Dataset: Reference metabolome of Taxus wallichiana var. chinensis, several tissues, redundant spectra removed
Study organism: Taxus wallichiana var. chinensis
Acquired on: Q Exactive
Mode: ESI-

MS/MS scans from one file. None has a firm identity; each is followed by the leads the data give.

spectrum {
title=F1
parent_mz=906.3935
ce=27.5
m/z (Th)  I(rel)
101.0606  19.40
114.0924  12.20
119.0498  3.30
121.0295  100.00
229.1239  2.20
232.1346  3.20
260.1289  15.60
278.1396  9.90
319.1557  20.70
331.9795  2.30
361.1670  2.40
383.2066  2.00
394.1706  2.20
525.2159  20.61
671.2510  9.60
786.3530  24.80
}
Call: Likely formula C47H59NO14 ([M+HCOO]-, ion C48H60NO16-).
Chance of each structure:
  CCCCCC(=O)NC(c1ccccc1)C(O)C(=O)OC1CC2(O)C(OC(=O)c3ccccc3)C3C4(OC(C)=O)COC4CC(O)C3(C)C(=O)C(OC(=O)CC)C(=C1C)C2(C)C as [M+HCOO]-, p=0.15
  Taxol C, CCCCCC(=O)NC(c1ccccc1)C(O)C(=O)OC1CC2(O)C(OC(=O)c3ccccc3)C3C4(OC(C)=O)COC4CC(O)C3(C)C(=O)C(OC(C)=O)C(=C1C)C2(C)C as [M+CH3COO]-, p=0.08
  N-Methyltaxol C, CCCCCC(=O)N(C)C(c1ccccc1)C(O)C(=O)OC1CC2(O)C(OC(=O)c3ccccc3)C3C4(OC(C)=O)COC4CC(O)C3(C)C(=O)C(OC(C)=O)C(=C1C)C2(C)C as [M+HCOO]-, p=0.05
  none of these, p=0.72
Fragment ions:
  671.2510 = C38H39O11-
  525.2159 = C32H31NO6-•
  319.1557 = C18H23O5-
  278.1396 = C15H20NO4-
  260.1289 = C15H18NO3-
  121.0295 = C7H5O2-
  114.0924 = C6H12NO-
  101.0606 = C5H9O2-

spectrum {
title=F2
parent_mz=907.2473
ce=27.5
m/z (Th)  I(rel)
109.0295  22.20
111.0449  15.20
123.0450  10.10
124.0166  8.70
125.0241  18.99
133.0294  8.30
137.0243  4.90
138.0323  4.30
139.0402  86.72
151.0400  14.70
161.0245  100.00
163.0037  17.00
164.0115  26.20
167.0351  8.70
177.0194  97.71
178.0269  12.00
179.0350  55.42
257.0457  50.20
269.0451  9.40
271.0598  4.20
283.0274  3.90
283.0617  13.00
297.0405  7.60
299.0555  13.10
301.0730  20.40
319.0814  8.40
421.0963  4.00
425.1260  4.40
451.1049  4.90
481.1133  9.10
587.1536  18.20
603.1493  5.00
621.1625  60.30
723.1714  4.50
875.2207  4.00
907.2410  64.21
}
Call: Best ion formula, uncertain: C48H43O18-.
Fragment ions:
  907.2410 = C48H43O18- precursor
  875.2207 = C47H39O17- loss of CH4O
  723.1714 = C39H31O14- loss of C9H12O4
  621.1625 = C32H29O13-
  481.1133 = C25H21O10-
  451.1049 = C24H19O9-
  301.0730 = C16H13O6-
  299.0555 = C16H11O6-
  297.0405 = C16H9O6-
  283.0617 = C16H11O5-
  269.0451 = C15H9O5-
  257.0457 = C14H9O5-
  179.0350 = C9H7O4-
  178.0269 = C9H6O4-•
  177.0194 = C9H5O4-
  167.0351 = C8H7O4-
  161.0245 = C9H5O3-
  151.0400 = C8H7O3-
  139.0402 = C7H7O3-
  137.0243 = C7H5O3-
  133.0294 = C8H5O2-
  125.0241 = C6H5O3-
  123.0450 = C7H7O2-
  111.0449 = C6H7O2-
  109.0295 = C6H5O2-

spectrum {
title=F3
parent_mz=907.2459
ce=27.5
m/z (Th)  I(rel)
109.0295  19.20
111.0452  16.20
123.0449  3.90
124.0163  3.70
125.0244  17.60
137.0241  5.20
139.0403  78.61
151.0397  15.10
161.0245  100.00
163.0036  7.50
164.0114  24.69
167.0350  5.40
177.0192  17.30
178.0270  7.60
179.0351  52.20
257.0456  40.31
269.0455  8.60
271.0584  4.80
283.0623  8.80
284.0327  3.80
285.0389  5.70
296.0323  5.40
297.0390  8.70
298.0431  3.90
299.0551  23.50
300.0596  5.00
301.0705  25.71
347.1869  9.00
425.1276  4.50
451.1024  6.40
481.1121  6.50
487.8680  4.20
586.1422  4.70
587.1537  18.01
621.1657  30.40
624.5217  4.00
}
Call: Best ion formula, uncertain: C48H43O18-.
Fragment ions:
  347.1869 = C20H27O5-
  283.0623 = C16H11O5-
  269.0455 = C15H9O5-
  257.0456 = C14H9O5-
  179.0351 = C9H7O4-
  177.0192 = C9H5O4-
  167.0350 = C8H7O4-
  161.0245 = C9H5O3-
  151.0397 = C8H7O3-
  139.0403 = C7H7O3-
  137.0241 = C7H5O3-
  125.0244 = C6H5O3-
  111.0452 = C6H7O2-
  109.0295 = C6H5O2-

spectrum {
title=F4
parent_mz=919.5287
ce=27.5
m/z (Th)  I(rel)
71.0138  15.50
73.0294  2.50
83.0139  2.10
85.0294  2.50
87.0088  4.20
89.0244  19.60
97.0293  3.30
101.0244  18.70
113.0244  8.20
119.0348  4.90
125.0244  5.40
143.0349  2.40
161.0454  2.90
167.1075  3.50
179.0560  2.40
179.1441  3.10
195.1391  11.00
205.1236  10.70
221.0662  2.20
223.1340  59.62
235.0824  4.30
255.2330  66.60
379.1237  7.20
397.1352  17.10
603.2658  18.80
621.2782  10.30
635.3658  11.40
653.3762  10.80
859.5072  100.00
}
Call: Mass differences fit C2H4O2 to 859.5072. Fragments with one fitting formula: 125.0244 C6H5O3-, 113.0244 C5H5O3-, 101.0244 C4H5O3-, 89.0244 C3H5O3-, 71.0138 C3H3O2-. Often a marker: 89.0244 (lactate); isomers are possible.

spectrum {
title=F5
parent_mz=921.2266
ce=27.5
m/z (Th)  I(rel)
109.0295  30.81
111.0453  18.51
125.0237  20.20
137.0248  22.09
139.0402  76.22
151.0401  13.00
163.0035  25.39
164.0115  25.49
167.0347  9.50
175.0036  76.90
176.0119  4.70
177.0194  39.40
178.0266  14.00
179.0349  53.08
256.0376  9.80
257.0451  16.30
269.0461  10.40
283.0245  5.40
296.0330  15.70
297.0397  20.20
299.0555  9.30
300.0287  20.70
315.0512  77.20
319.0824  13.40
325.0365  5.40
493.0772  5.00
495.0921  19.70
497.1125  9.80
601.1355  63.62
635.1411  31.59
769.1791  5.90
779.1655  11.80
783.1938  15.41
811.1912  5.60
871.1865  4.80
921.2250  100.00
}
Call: Fragments with one fitting formula: 139.0402 C7H7O3-, 111.0453 C6H7O2-, 109.0295 C6H5O2-.

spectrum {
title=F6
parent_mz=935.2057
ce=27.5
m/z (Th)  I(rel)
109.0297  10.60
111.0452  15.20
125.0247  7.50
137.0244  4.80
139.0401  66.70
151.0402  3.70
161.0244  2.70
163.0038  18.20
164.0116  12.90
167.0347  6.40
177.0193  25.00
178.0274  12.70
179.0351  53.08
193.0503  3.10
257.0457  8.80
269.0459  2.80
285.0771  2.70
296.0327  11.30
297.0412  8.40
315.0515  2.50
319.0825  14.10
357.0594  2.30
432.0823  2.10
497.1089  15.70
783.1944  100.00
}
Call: Fragments with one fitting formula: 139.0401 C7H7O3-, 125.0247 C6H5O3-, 111.0452 C6H7O2-, 109.0297 C6H5O2-.

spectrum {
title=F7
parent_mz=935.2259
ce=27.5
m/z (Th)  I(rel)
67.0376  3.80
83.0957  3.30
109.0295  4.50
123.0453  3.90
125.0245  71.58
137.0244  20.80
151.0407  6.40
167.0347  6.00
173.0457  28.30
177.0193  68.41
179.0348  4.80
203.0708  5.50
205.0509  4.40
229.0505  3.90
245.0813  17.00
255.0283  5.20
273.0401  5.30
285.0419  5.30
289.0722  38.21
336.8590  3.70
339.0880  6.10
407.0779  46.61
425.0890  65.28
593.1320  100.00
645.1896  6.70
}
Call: Best ion formula, uncertain: C45H43O22-.
Fragment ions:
  593.1320 = C30H25O13-
  425.0890 = C22H17O9-
  407.0779 = C22H15O8-
  339.0880 = C19H15O6-
  289.0722 = C15H13O6-
  273.0401 = C14H9O6-
  245.0813 = C14H13O4-
  205.0509 = C11H9O4-
  203.0708 = C12H11O3-
  179.0348 = C9H7O4-
  177.0193 = C9H5O4-
  173.0457 = C7H9O5-
  167.0347 = C8H7O4-
  151.0407 = C8H7O3-
  137.0244 = C7H5O3-
  125.0245 = C6H5O3-
  109.0295 = C6H5O2-

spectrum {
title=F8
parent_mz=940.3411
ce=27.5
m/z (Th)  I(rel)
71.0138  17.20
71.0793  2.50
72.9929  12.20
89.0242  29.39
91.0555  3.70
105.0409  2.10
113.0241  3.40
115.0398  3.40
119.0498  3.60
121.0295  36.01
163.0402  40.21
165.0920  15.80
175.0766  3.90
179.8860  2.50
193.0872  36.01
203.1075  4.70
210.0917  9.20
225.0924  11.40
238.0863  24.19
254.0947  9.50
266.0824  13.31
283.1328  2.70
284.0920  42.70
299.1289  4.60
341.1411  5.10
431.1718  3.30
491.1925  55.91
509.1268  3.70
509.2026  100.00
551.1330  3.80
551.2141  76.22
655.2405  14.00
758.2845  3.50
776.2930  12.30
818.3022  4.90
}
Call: Best ion formula, uncertain: C50H54NO17-.
Chance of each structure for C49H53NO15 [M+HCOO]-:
  CC(=O)OC1C(=O)C2(C)C(OC(C)=O)CC3OCC3(OC(C)=O)C2C(OC(=O)c2ccccc2)C2(O)CC(OC(=O)C(O)C(NC(=O)c3ccccc3)c3ccccc3)C(C)=C1C2(C)C, p=0.14
  none of these, p=0.86
Fragment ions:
  818.3022 = C43H48NO15- loss of C7H6O2
  776.2930 = C41H46NO14- loss of C9H8O3
  655.2405 = C34H39O13-
  551.2141 = C27H35O12-
  509.2026 = C25H33O11-
  491.1925 = C25H31O10-
  299.1289 = C18H19O4-
  266.0824 = C16H12NO3-
  225.0924 = C15H13O2-
  210.0917 = C14H12NO-
  203.1075 = C13H15O2-
  193.0872 = C11H13O3-
  165.0920 = C10H13O2-
  163.0402 = C9H7O3-
  121.0295 = C7H5O2-
  89.0242 = C3H5O3-
  72.9929 = C2HO3-
  71.0138 = C3H3O2-

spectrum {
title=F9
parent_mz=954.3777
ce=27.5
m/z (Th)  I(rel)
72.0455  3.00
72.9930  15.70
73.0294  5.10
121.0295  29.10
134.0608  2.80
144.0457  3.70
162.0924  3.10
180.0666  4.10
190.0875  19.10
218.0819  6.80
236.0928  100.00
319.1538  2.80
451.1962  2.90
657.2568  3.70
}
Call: Fragments with one fitting formula: 73.0294 C3H5O2-, 72.9930 C2HO3-.

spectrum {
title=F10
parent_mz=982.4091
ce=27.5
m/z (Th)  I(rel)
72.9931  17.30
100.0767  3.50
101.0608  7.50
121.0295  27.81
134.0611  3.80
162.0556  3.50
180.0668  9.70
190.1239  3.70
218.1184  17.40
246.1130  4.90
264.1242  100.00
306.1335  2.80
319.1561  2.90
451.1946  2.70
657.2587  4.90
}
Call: Likely 7-Xylosyl-10-deacetyltaxol C, CCCCCC(=O)NC(c1ccccc1)C(O)C(=O)OC1CC2(O)C(OC(=O)c3ccccc3)C3C4(OC(C)=O)COC4CC(OC4OCC(O)C(O)C4O)C3(C)C(=O)C(O)C(=C1C)C2(C)C or a close isomer (C49H63NO17, [M+HCOO]-).
Chance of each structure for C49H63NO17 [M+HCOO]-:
  7-Xylosyl-10-deacetyltaxol C, CCCCCC(=O)NC(c1ccccc1)C(O)C(=O)OC1CC2(O)C(OC(=O)c3ccccc3)C3C4(OC(C)=O)COC4CC(OC4OCC(O)C(O)C4O)C3(C)C(=O)C(O)C(=C1C)C2(C)C, p=0.70
  none of these, p=0.30
Fragment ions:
  264.1242 = C14H18NO4-
  246.1130 = C14H16NO3-
  218.1184 = C13H16NO2-
  180.0668 = C9H10NO3-
  121.0295 = C7H5O2-
  101.0608 = C5H9O2-
  72.9931 = C2HO3-
